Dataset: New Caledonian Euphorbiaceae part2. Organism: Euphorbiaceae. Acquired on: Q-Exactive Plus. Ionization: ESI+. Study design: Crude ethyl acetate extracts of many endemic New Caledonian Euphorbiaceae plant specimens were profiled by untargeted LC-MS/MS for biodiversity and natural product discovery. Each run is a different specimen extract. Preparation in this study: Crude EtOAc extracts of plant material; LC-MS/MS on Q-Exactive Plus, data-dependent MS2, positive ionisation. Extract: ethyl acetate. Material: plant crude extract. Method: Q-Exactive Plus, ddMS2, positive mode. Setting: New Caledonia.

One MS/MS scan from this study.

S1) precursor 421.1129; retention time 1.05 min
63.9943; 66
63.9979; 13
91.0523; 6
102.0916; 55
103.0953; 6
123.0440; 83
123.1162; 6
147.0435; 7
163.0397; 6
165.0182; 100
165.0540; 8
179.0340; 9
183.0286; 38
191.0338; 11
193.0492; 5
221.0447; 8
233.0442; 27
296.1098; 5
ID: By mass alone: 123.0440 C7H7O2+, 102.0916 C5H12NO+. No confident formula. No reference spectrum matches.
